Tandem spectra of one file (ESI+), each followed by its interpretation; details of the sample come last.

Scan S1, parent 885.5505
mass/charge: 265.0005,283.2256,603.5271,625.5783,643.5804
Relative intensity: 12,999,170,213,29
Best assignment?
Ion formula probably C47H82O13P+. Observed at 1025 s.

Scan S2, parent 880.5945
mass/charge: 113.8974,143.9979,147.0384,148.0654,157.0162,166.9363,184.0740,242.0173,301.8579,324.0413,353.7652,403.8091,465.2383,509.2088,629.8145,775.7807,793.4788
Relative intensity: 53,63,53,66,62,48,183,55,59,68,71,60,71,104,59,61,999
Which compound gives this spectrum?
Ion formula probably C45H87NO13P+. A better scan would help confirm this. Observed at 1029 s.

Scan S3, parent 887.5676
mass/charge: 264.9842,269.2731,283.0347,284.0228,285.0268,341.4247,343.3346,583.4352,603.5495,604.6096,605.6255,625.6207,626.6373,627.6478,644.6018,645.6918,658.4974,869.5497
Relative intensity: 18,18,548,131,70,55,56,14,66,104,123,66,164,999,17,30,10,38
annotation: -,-,-,-,-,-,-,-,C36H76O4P+,-,C41H81O2+,-,C44H82O+•,-,-,-,-,-
Annotation?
Tentatively the lipid PI 38:4 (C47H83O13P, [M+H]+). A better scan would help confirm this. Observed at 1030 s.

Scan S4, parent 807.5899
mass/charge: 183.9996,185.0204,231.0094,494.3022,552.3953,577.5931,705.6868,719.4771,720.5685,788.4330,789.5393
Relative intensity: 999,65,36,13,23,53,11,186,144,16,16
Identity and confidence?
Ion formula probably C42H84N2O10P+. A better scan would help confirm this. Observed at 1034 s.

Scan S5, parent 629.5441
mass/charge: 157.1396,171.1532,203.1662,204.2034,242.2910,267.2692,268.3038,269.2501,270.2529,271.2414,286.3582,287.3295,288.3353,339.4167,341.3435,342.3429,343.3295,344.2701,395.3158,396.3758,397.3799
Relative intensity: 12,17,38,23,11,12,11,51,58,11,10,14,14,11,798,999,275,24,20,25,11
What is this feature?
Ion formula probably C41H71O4+. What was isolated is the M+2 isotope of that ion. Observed at 1036 s.

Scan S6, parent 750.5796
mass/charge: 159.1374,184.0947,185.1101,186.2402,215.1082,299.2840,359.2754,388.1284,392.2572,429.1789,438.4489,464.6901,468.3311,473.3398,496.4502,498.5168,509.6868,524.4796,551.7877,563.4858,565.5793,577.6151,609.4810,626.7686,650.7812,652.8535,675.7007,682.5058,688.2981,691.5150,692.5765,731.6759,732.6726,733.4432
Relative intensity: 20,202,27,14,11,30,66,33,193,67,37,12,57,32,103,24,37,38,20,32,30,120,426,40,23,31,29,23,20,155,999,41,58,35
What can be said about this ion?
Ranked ion formulas (unconfirmed): C42H82NNaO6P+ (62% of fragment height). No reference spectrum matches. Observed at 1039 s.

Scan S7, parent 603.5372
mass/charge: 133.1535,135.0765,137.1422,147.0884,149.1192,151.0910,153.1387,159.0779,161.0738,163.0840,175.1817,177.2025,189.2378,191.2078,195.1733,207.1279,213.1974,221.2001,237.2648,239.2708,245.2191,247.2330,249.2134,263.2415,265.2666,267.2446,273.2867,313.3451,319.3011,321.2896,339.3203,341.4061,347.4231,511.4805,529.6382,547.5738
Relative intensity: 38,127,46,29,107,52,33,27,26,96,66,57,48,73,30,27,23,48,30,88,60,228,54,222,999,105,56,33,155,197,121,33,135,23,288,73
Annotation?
Ion formula probably C39H71O4+. Some main peaks are unassigned, so the spectrum may be mixed. Observed at 1044 s.

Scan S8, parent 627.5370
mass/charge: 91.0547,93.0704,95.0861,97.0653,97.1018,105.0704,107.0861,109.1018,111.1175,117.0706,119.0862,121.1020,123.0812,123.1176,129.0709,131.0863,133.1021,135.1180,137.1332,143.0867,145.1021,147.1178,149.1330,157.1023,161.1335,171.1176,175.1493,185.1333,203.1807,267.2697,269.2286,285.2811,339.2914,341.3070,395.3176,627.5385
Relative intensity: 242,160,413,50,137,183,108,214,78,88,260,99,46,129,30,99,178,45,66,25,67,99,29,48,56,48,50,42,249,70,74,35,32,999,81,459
annotation: C7H7+,C7H9+,C7H11+,C6H9O+,C7H13+,C8H9+,C8H11+,C8H13+,C8H15+,C9H9+,C9H11+,C9H13+,C8H11O+,C9H15+,-,C10H11+,C10H13+,C10H15+,C10H17+,-,C11H13+,C11H15+,-,C12H13+,C12H17+,C13H15+,C13H19+,C14H17+,C15H23+,C18H35O+,C20H29+,-,-,C21H41O3+,C24H43O4+,precursor
Identity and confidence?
Ion formula probably C41H71O4+. Observed at 1045 s.

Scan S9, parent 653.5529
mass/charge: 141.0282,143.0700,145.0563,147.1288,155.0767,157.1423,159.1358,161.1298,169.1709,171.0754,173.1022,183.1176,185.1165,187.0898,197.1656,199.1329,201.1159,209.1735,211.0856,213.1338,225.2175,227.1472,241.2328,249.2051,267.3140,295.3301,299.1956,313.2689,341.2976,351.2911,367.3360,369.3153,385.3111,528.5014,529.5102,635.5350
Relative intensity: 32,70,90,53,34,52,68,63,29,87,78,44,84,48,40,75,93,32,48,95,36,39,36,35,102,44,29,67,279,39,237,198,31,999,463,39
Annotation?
The ion is C43H73O4+. A better scan would help confirm this. Some main peaks are unassigned, so the spectrum may be mixed. Observed at 1046 s.

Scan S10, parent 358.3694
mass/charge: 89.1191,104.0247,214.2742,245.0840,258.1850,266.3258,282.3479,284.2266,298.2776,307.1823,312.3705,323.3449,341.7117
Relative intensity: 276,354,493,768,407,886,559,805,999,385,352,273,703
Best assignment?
Ion formula probably C22H48NO2+. Observed at 1048 s.

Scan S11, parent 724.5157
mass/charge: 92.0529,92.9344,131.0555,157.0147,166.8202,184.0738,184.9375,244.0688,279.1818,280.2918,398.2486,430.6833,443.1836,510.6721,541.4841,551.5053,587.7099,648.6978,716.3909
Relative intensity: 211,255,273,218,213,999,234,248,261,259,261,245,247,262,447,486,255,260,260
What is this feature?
Ion formula probably C37H75NO10P+. A better scan would help confirm this. Observed at 1053 s.

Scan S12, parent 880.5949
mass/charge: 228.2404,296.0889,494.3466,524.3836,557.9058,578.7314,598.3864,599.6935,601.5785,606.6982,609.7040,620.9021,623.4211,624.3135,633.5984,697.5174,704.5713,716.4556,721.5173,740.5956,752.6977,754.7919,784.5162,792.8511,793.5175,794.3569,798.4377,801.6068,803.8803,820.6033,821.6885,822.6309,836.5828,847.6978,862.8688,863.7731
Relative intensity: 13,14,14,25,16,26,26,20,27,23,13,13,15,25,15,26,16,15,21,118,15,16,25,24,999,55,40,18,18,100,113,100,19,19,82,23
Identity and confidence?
Ion formula probably C45H87NO13P+. Observed at 1053 s.

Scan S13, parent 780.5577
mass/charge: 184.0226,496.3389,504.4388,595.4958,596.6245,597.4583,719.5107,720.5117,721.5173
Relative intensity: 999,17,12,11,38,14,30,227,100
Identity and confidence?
Ion formula probably C44H79NO8P+. A better scan would help confirm this. Observed at 1059 s.

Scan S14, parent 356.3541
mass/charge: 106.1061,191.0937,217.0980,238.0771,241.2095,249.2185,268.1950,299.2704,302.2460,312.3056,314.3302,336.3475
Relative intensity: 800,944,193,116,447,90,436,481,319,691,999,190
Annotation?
Ion formula probably C22H46NO2+. Observed at 1060 s.

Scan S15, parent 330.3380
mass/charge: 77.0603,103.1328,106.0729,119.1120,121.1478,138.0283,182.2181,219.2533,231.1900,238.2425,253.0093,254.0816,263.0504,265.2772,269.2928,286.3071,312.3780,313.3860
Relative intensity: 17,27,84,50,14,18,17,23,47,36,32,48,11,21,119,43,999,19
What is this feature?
Ion formula probably C20H44NO2+. A better scan would help confirm this. Some main peaks are unassigned, so the spectrum may be mixed. Observed at 1062 s.

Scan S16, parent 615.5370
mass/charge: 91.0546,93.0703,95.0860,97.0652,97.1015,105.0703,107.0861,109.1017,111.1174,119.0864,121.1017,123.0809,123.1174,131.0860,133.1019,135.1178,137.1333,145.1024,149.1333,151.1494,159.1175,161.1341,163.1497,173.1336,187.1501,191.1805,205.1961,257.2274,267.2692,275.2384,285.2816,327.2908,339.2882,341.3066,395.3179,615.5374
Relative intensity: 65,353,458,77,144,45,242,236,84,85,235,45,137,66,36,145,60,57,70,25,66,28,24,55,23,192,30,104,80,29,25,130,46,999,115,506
annotation: C7H7+,C7H9+,C7H11+,C6H9O+,C7H13+,C8H9+,C8H11+,C8H13+,C8H15+,C9H11+,C9H13+,C8H11O+,C9H15+,C10H11+,-,C10H15+,C10H17+,C11H13+,C11H17+,-,C12H15+,-,-,C13H17+,-,C14H23+,-,C19H29+,C18H35O+,-,-,C20H39O3+,-,C21H41O3+,C24H43O4+,precursor
Best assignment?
Ion formula probably C40H71O4+. Likely class: Glycerolipids. Observed at 1064 s.

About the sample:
Source: Homo sapiens
MS platform: LTQ Orbitrap Velos
Treatment: viral protein NSP7 plasmid
Material: cells
Time: 48 h
Strain: HEK293T
Study: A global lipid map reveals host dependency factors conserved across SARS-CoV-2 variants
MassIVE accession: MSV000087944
